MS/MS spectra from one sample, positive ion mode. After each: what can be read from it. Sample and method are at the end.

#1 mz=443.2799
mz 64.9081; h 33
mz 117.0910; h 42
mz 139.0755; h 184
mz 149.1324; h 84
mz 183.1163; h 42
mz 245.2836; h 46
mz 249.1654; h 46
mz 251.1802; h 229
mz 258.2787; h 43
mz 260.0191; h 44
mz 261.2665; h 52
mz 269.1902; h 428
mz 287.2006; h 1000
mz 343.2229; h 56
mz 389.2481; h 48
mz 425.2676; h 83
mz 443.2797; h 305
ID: Ion C27H39O5+, likely [M+H]+ of C27H38O5; structure open. Eluted at 6.1 min.
Annotated peaks: 117.0910 C6H13O2+; 139.0755 C8H11O2+; 149.1324 C11H17+; 183.1163 C14H15+; 251.1802 C19H23+ (C8H16O5 lost); 269.1902 C19H25O+ (C8H14O4 lost); 287.2006 C19H27O2+ (C8H12O3 lost); 389.2481 C27H33O2+ (3 H2O lost); 425.2676 C27H37O4+ (H2O lost); 443.2797 C27H39O5+ precursor
Candidates for C27H38O5 [M+H]+, with the chance of each: 0.11 C=C1COC2(OC3CC4C5CC=C6CC(O)CC(O)C6(C)C5CCC4(C)C3C2C)C(=O)C1 (in silico); 0.89 something else

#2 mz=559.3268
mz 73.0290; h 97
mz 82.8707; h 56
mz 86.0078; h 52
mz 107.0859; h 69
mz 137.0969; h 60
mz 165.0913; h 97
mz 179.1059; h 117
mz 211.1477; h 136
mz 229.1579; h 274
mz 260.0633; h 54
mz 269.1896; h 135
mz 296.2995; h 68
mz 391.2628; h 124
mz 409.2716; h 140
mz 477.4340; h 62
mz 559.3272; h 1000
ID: Best ion formula, uncertain: C32H47O8+. Eluted at 5.5 min.
Annotated peaks: 73.0290 C3H5O2+; 107.0859 C8H11+; 137.0969 C9H13O+; 165.0913 C10H13O2+; 179.1059 C11H15O2+; 211.1477 C16H19+; 229.1579 C16H21O+; 269.1896 C19H25O+; 391.2628 C27H35O2+ (C5H12O6 lost); 559.3272 C32H47O8+ precursor
Candidates for C32H48O9 [M+H-H2O]+, with the chance of each: 0.16 C=C1CCC2(OC1)OC1CC3C4CC=C5CC(O)CC(OC6OCC(O)C(O)C6O)C5(C)C4CCC3(C)C1(O)C2C; 0.04 Cimicifugoside H-4, CC1CC(=O)C(O)C2(O)CC3(C)C4=CCC5C(C)(C)C(OC6OCC(O)C(O)C6O)CCC56CC46C(O)CC3(C)C12; 0.80 something else

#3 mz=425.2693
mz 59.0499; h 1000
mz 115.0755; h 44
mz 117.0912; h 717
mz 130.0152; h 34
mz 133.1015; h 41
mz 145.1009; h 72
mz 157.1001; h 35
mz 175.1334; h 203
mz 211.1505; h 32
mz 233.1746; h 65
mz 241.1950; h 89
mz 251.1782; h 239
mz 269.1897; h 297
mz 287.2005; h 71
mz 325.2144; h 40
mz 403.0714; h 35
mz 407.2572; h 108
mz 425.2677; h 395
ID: Best ion formula, uncertain: C27H37O4+. Eluted at 6.2 min.
Annotated peaks: 59.0499 C3H7O+; 115.0755 C6H11O2+; 117.0912 C6H13O2+; 133.1015 C10H13+; 145.1009 C11H13+; 175.1334 C9H19O3+; 233.1746 C12H25O4+ (C15H12 lost); 241.1950 C18H25+ (C9H12O4 lost); 269.1897 C19H25O+ (C8H12O3 lost); 287.2005 C19H27O2+ (C8H10O2 lost); 407.2572 C27H35O3+ (H2O lost); 425.2677 C27H37O4+ precursor

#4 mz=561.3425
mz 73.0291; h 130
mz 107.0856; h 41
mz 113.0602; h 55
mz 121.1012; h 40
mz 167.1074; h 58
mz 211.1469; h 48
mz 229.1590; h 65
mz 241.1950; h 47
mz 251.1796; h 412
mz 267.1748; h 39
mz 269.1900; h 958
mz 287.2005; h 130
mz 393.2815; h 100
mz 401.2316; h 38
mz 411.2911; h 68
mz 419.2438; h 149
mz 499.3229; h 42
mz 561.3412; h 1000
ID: [M+H]+ of C32H48O8; a weak lead is C=C1CCC2(OC1)OC1CC3C4CC=C5CC(OC6OCC(O)C(O)C6O)CC(O)C5(C)C4CCC3(C)C1C2C or something close to it. Likely class: Steroids and steroid derivatives. Eluted at 5.1 min.
Annotated peaks: 73.0291 C3H5O2+; 107.0856 C8H11+; 113.0602 C6H9O2+; 121.1012 C9H13+; 167.1074 C10H15O2+; 229.1590 C16H21O+; 241.1950 C18H25+; 251.1796 C19H23+; 267.1748 C19H23O+; 269.1900 C19H25O+; 287.2005 C19H27O2+; 401.2316 C24H33O5+ (C8H16O3 lost); 411.2911 C27H39O3+ (C5H10O5 lost); 419.2438 C24H35O6+ (C8H14O2 lost); 561.3412 C32H49O8+ precursor
Candidates for C32H48O8 [M+H]+, with the chance of each: 0.13 C=C1CCC2(OC1)OC1CC3C4CC=C5CC(O)CC(OC6OCC(O)C(O)C6O)C5(C)C4CCC3(C)C1C2C; 0.12 C=C1CCC2(OC1)OC1CC3C4CC=C5CC(OC6OCC(O)C(O)C6O)CC(O)C5(C)C4CCC3(C)C1C2C; 0.75 something else

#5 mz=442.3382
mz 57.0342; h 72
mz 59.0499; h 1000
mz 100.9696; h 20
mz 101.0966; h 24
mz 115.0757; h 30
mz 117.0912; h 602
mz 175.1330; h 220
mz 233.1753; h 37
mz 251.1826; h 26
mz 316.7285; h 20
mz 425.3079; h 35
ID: [M+NH4]+ of C21H44O8, probably PPG (7), CC(O)COC(C)COC(C)COC(C)COC(C)COC(C)COC(C)CO. Eluted at 6.1 min.
Annotated peaks: 57.0342 C3H5O+; 59.0499 C3H7O+; 117.0912 C6H13O2+; 175.1330 C9H19O3+
Candidates for C21H44O8 [M+NH4]+, with the chance of each: 0.86 PPG (7), CC(O)COC(C)COC(C)COC(C)COC(C)COC(C)COC(C)CO; 0.03 CC(O)COCC(C)OCC(C)OCC(C)OCC(C)OCC(C)OCC(C)O; 0.11 something else

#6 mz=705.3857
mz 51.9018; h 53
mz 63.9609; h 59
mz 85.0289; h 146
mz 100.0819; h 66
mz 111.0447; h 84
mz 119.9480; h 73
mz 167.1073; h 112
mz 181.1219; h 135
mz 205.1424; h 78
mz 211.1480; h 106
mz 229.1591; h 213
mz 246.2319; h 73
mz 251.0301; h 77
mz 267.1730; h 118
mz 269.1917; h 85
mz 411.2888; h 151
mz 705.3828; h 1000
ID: Best ion formula, uncertain: C38H57O12+. A better scan would help confirm this. Eluted at 5.9 min.
Annotated peaks: 85.0289 C4H5O2+; 111.0447 C6H7O2+; 167.1073 C10H15O2+; 181.1219 C11H17O2+; 211.1480 C16H19+; 229.1591 C16H21O+; 411.2888 C27H39O3+; 705.3828 C38H57O12+ precursor

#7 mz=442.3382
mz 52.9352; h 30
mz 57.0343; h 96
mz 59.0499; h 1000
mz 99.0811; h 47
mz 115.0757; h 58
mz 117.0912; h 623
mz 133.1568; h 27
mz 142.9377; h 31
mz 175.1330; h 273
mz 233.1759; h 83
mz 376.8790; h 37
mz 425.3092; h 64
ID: [M+NH4]+ of C21H44O8, probably PPG (7), CC(O)COC(C)COC(C)COC(C)COC(C)COC(C)COC(C)CO. Eluted at 6.1 min.
Annotated peaks: 57.0343 C3H5O+; 59.0499 C3H7O+; 99.0811 C6H11O+; 115.0757 C6H11O2+; 117.0912 C6H13O2+; 175.1330 C9H19O3+; 233.1759 C12H25O4+; 425.3092 C21H45O8+ (NH3 lost)
Candidates for C21H44O8 [M+NH4]+, with the chance of each: 0.86 PPG (7), CC(O)COC(C)COC(C)COC(C)COC(C)COC(C)COC(C)CO; 0.03 CC(O)COCC(C)OCC(C)OCC(C)OCC(C)OCC(C)OCC(C)O; 0.11 something else

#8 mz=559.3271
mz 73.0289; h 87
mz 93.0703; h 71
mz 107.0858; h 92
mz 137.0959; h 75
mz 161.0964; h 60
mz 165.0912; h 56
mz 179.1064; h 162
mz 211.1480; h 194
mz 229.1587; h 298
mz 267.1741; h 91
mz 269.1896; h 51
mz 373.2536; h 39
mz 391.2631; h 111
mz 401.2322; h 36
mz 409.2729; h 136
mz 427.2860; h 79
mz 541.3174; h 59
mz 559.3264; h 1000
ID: [M+H-H2O]+ of C32H48O9; a weak lead is C=C1CCC2(OC1)OC1CC3C4CC=C5CC(O)CC(OC6OCC(O)C(O)C6O)C5(C)C4CCC3(C)C1(O)C2C or something close to it. Eluted at 5.6 min.
Annotated peaks: 73.0289 C3H5O2+; 93.0703 C7H9+; 107.0858 C8H11+; 137.0959 C9H13O+; 161.0964 C11H13O+; 165.0912 C10H13O2+; 179.1064 C11H15O2+; 211.1480 C16H19+; 229.1587 C16H21O+; 267.1741 C19H23O+; 269.1896 C19H25O+; 391.2631 C27H35O2+ (C5H12O6 lost); 401.2322 C24H33O5+ (C8H14O3 lost); 409.2729 C27H37O3+ (C5H10O5 lost); 427.2860 C27H39O4+ (C5H8O4 lost); 541.3174 C32H45O7+ (H2O lost); 559.3264 C32H47O8+ precursor

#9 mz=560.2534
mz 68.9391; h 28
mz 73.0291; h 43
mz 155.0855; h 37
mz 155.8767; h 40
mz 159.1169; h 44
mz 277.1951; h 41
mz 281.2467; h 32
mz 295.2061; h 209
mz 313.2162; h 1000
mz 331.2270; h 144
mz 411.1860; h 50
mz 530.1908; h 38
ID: Ranked ion formulas (unconfirmed): C22H42NO15+ (score 0.38, explains 84%). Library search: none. Eluted at 5.9 min.

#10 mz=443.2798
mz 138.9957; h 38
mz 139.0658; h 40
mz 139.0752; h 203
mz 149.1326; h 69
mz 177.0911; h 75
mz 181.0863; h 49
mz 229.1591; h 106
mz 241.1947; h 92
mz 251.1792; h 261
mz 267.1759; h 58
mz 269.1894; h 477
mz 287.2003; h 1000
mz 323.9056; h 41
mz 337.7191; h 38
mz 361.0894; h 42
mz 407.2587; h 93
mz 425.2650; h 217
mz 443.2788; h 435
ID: Ion C27H39O5+, likely [M+H]+ of C27H38O5; structure open. Eluted at 5.9 min.
Annotated peaks: 139.0752 C8H11O2+; 149.1326 C11H17+; 177.0911 C11H13O2+; 181.0863 C10H13O3+; 229.1591 C16H21O+; 241.1947 C18H25+; 251.1792 C19H23+ (C8H16O5 lost); 267.1759 C19H23O+ (C8H16O4 lost); 269.1894 C19H25O+ (C8H14O4 lost); 287.2003 C19H27O2+ (C8H12O3 lost); 407.2587 C27H35O3+ (2 H2O lost); 443.2788 C27H39O5+ precursor
Candidates for C27H38O5 [M+H]+, with the chance of each: 0.11 C=C1COC2(OC3CC4C5CC=C6CC(O)CC(O)C6(C)C5CCC4(C)C3C2C)C(=O)C1 (in silico); 0.89 something else

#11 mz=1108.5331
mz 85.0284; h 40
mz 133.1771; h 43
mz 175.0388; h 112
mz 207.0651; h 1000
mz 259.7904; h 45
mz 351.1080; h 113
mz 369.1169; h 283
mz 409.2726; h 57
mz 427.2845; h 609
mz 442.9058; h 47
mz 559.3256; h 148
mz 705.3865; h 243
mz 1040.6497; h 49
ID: Best ion formula, uncertain: C52H84NO24+. The selected precursor is its M+2 isotope peak. Eluted at 5.6 min.

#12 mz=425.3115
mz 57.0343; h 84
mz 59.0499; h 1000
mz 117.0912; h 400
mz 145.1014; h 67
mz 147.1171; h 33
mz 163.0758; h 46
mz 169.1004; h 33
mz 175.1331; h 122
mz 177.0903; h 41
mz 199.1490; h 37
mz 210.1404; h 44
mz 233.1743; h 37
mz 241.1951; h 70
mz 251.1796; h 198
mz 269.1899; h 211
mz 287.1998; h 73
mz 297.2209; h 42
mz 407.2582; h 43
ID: [M+H]+ of C21H44O8, probably PPG (7), CC(O)COC(C)COC(C)COC(C)COC(C)COC(C)COC(C)CO. Eluted at 6.2 min.
Annotated peaks: 57.0343 C3H5O+; 59.0499 C3H7O+; 117.0912 C6H13O2+; 145.1014 C11H13+; 163.0758 C10H11O2+; 175.1331 C9H19O3+; 177.0903 C11H13O2+
Candidates for C21H44O8 [M+H]+, with the chance of each: 0.82 PPG (7), CC(O)COC(C)COC(C)COC(C)COC(C)COC(C)COC(C)CO; 0.10 CC(O)COCC(C)OCC(C)OCC(C)OCC(C)OCC(C)OCC(C)O; 0.08 something else

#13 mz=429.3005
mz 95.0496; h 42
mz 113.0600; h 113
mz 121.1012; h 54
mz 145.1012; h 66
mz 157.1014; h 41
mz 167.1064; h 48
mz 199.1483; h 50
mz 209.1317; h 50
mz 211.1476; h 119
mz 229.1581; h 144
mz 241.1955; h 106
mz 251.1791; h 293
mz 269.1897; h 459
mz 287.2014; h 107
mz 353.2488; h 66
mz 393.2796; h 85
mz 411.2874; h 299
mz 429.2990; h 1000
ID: Ion C27H41O4+, likely [M+H]+ of C27H40O4; structure open. Eluted at 5.7 min.
Annotated peaks: 95.0496 C6H7O+; 113.0600 C6H9O2+; 121.1012 C9H13+; 145.1012 C11H13+; 157.1014 C12H13+; 167.1064 C10H15O2+; 199.1483 C15H19+; 209.1317 C16H17+; 211.1476 C16H19+; 229.1581 C16H21O+; 241.1955 C18H25+ (C9H16O4 lost); 251.1791 C19H23+ (C8H18O4 lost); 269.1897 C19H25O+ (C8H16O3 lost); 287.2014 C19H27O2+ (C8H14O2 lost); 353.2488 C24H33O2+ (C3H8O2 lost); 393.2796 C27H37O2+ (2 H2O lost); 429.2990 C27H41O4+ precursor
Candidates for C27H40O4 [M+H]+, with the chance of each: 0.22 Neoruscogenin, C=C1CCC2(OC1)OC1CC3C4CC=C5CC(O)CC(O)C5(C)C4CCC3(C)C1C2C; 0.03 Bufospirostenin A, C=C1CCC2(OC1)OC1CC3C4CC=C5CC(O)CC5C(C)(O)C4CCC3(C)C1C2C; 0.75 something else

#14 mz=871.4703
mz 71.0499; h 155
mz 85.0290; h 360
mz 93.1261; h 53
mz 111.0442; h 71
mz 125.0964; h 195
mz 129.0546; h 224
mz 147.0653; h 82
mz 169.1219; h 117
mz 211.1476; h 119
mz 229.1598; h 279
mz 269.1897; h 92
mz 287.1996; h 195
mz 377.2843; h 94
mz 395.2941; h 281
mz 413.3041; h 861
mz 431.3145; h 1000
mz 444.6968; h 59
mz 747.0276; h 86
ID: Ion C44H71O17+, likely [M+H]+ of C44H70O17; structure open. Eluted at 6.1 min.
Annotated peaks: 71.0499 C4H7O+; 85.0290 C4H5O2+; 111.0442 C6H7O2+; 125.0964 C8H13O+; 129.0546 C6H9O3+; 147.0653 C6H11O4+; 169.1219 C10H17O2+; 211.1476 C16H19+; 229.1598 C16H21O+; 269.1897 C19H25O+; 287.1996 C19H27O2+; 377.2843 C27H37O+; 395.2941 C27H39O2+; 413.3041 C27H41O3+; 431.3145 C27H43O4+

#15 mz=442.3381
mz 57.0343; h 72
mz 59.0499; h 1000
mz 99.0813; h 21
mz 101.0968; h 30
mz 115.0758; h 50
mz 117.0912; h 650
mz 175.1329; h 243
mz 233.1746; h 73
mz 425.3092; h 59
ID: [M+NH4]+ of C21H44O8, probably PPG (7), CC(O)COC(C)COC(C)COC(C)COC(C)COC(C)COC(C)CO. Eluted at 6.1 min.
Annotated peaks: 57.0343 C3H5O+; 59.0499 C3H7O+; 115.0758 C6H11O2+; 117.0912 C6H13O2+; 175.1329 C9H19O3+; 233.1746 C12H25O4+; 425.3092 C21H45O8+ (NH3 lost)
Candidates for C21H44O8 [M+NH4]+, with the chance of each: 0.86 PPG (7), CC(O)COC(C)COC(C)COC(C)COC(C)COC(C)COC(C)CO; 0.03 CC(O)COCC(C)OCC(C)OCC(C)OCC(C)OCC(C)OCC(C)O; 0.11 something else

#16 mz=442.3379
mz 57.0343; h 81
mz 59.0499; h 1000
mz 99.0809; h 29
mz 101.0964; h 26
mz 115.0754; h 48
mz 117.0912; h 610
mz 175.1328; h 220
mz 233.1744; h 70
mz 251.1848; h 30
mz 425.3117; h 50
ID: [M+NH4]+ of C21H44O8, probably PPG (7), CC(O)COC(C)COC(C)COC(C)COC(C)COC(C)COC(C)CO. Eluted at 6.2 min.
Annotated peaks: 57.0343 C3H5O+; 59.0499 C3H7O+; 115.0754 C6H11O2+; 117.0912 C6H13O2+; 175.1328 C9H19O3+; 233.1744 C12H25O4+; 425.3117 C21H45O8+ (NH3 lost)
Candidates for C21H44O8 [M+NH4]+, with the chance of each: 0.86 PPG (7), CC(O)COC(C)COC(C)COC(C)COC(C)COC(C)COC(C)CO; 0.03 CC(O)COCC(C)OCC(C)OCC(C)OCC(C)OCC(C)OCC(C)O; 0.11 something else

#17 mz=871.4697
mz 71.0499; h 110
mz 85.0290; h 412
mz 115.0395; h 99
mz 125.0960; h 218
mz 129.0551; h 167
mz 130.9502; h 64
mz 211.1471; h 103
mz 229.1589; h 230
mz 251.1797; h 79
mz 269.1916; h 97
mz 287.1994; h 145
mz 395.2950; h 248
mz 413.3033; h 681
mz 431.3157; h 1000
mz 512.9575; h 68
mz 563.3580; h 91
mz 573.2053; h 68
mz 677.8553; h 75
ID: Ion C44H71O17+, likely [M+H]+ of C44H70O17; structure open. Eluted at 6.1 min.
Annotated peaks: 71.0499 C4H7O+; 85.0290 C4H5O2+; 115.0395 C5H7O3+; 125.0960 C8H13O+; 129.0551 C6H9O3+; 229.1589 C16H21O+; 251.1797 C19H23+; 269.1916 C19H25O+; 287.1994 C19H27O2+; 395.2950 C27H39O2+; 413.3033 C27H41O3+; 431.3157 C27H43O4+; 563.3580 C32H51O8+; 573.2053 C22H37O17+

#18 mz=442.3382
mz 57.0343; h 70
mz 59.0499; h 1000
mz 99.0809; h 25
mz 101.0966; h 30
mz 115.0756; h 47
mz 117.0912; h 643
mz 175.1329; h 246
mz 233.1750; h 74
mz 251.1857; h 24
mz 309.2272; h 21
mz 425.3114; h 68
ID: [M+NH4]+ of C21H44O8, probably PPG (7), CC(O)COC(C)COC(C)COC(C)COC(C)COC(C)COC(C)CO. Eluted at 6.1 min.
Annotated peaks: 57.0343 C3H5O+; 59.0499 C3H7O+; 115.0756 C6H11O2+; 117.0912 C6H13O2+; 175.1329 C9H19O3+; 233.1750 C12H25O4+; 425.3114 C21H45O8+ (NH3 lost)
Candidates for C21H44O8 [M+NH4]+, with the chance of each: 0.86 PPG (7), CC(O)COC(C)COC(C)COC(C)COC(C)COC(C)COC(C)CO; 0.03 CC(O)COCC(C)OCC(C)OCC(C)OCC(C)OCC(C)OCC(C)O; 0.11 something else

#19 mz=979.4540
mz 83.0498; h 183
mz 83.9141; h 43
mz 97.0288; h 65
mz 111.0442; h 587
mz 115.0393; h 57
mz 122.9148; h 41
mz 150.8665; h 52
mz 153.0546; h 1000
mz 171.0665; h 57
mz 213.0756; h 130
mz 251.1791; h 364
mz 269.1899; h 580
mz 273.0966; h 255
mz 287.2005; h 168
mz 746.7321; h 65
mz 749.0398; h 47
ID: By mass alone: 115.0393 C5H7O3+, 111.0442 C6H7O2+, 97.0288 C5H5O2+, 83.0498 C5H7O+. Formula: undetermined. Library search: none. Eluted at 5.2 min.

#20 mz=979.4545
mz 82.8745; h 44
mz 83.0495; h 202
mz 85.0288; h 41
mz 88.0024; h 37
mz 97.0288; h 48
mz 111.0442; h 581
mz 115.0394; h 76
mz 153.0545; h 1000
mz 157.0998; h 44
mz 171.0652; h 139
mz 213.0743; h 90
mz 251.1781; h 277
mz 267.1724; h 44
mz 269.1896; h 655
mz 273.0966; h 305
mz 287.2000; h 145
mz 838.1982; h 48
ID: Best ion formula, uncertain: C47H72NaO20+. A better scan would help confirm this. Eluted at 5.6 min.
Annotated peaks: 83.0495 C5H7O+; 85.0288 C4H5O2+; 97.0288 C5H5O2+; 111.0442 C6H7O2+; 115.0394 C5H7O3+; 153.0545 C8H9O3+; 171.0652 C8H11O4+; 213.0743 C8H14NaO5+; 267.1724 C17H24NaO+; 269.1896 C19H25O+; 273.0966 C12H17O7+; 287.2000 C19H27O2+
Candidates for C47H72O20 [M+Na]+, with the chance of each: 0.33 CC1OC(OC2C(OC(=O)C34CCC(C)(C)CC3C3=CCC5C6(C)CC(O)C(OC7OC(C(=O)O)C(O)C(O)C7O)C(C)(C(=O)O)C6CCC5(C)C3(C)CC4)OCC(O)C2O)C(O)C(O)C1O; 0.67 something else

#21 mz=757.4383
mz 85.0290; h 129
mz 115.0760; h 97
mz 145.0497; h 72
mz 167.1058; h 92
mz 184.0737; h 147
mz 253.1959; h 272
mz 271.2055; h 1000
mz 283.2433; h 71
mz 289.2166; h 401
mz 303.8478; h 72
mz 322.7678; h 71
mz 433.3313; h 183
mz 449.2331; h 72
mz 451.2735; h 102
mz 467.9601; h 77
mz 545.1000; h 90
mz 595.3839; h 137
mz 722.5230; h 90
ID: Ion C39H65O14+, likely [M+H]+ of C39H64O14; structure open. Eluted at 5.3 min.
Annotated peaks: 85.0290 C4H5O2+; 115.0760 C6H11O2+; 145.0497 C6H9O4+; 184.0737 C9H12O4+•; 253.1959 C19H25+; 271.2055 C19H27O+; 283.2433 C21H31+; 289.2166 C19H29O2+; 433.3313 C27H45O4+; 595.3839 C33H55O9+ (C6H10O5 lost)

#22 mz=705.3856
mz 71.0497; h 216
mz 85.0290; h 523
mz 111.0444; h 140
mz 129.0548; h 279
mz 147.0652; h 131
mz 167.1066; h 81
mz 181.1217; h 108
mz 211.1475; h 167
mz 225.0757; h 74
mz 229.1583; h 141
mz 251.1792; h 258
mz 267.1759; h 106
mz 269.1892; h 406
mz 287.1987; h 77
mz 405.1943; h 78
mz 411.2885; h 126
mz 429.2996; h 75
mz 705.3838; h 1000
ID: Best ion formula, uncertain: C38H57O12+. Eluted at 5.2 min.
Annotated peaks: 71.0497 C4H7O+; 85.0290 C4H5O2+; 111.0444 C6H7O2+; 129.0548 C6H9O3+; 147.0652 C6H11O4+; 167.1066 C10H15O2+; 181.1217 C11H17O2+; 211.1475 C16H19+; 225.0757 C11H13O5+; 229.1583 C16H21O+; 251.1792 C19H23+; 267.1759 C19H23O+; 269.1892 C19H25O+; 411.2885 C27H39O3+; 429.2996 C27H41O4+; 705.3838 C38H57O12+ precursor

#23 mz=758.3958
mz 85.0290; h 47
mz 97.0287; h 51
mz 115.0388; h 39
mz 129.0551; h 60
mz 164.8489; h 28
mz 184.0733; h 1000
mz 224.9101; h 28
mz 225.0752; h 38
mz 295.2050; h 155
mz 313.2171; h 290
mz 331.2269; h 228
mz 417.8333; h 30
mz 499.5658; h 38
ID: Ranked ion formulas (unconfirmed): C37H60NO15+ (score 0.57, explains 83%). The first would be C37H56O15 as [M+NH4]+. Under C37H60NO15+: peaks explained: 331.2269 C21H31O3+, 313.2171 C21H29O2+, 295.2050 C21H27O+, 129.0551 C6H9O3+, 97.0287 C5H5O2+, 85.0290 C4H5O2+. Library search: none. Eluted at 6.0 min.

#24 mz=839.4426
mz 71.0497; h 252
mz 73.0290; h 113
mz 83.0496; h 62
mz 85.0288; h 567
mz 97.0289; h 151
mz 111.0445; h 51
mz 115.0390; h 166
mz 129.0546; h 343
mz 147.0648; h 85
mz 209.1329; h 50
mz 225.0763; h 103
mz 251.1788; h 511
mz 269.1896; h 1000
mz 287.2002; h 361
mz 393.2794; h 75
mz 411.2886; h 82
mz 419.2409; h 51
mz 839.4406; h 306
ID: Ion C43H67O16+, likely [M+H]+ of C43H66O16; structure open. Likely class: Steroids and steroid derivatives. Eluted at 5.7 min.
Annotated peaks: 71.0497 C4H7O+; 73.0290 C3H5O2+; 83.0496 C5H7O+; 85.0288 C4H5O2+; 97.0289 C5H5O2+; 111.0445 C6H7O2+; 115.0390 C5H7O3+; 129.0546 C6H9O3+; 147.0648 C6H11O4+; 209.1329 C16H17+; 225.0763 C11H13O5+; 251.1788 C19H23+; 269.1896 C19H25O+; 287.2002 C19H27O2+; 393.2794 C27H37O2+; 411.2886 C27H39O3+; 839.4406 C43H67O16+ precursor

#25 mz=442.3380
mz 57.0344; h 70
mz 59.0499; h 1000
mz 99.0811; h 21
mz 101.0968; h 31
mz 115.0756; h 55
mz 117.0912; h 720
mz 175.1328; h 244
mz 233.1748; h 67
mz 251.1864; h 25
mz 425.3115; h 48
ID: [M+NH4]+ of C21H44O8, probably PPG (7), CC(O)COC(C)COC(C)COC(C)COC(C)COC(C)COC(C)CO. Eluted at 6.2 min.
Annotated peaks: 57.0344 C3H5O+; 59.0499 C3H7O+; 115.0756 C6H11O2+; 117.0912 C6H13O2+; 175.1328 C9H19O3+; 233.1748 C12H25O4+; 425.3115 C21H45O8+ (NH3 lost)
Candidates for C21H44O8 [M+NH4]+, with the chance of each: 0.86 PPG (7), CC(O)COC(C)COC(C)COC(C)COC(C)COC(C)COC(C)CO; 0.03 CC(O)COCC(C)OCC(C)OCC(C)OCC(C)OCC(C)OCC(C)O; 0.11 something else

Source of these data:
Source: Sansevieria cylindrica
Acquired on: Orbitrap Fusion
Sample: material: leaf; setting: botanical garden, adult live plants
Study: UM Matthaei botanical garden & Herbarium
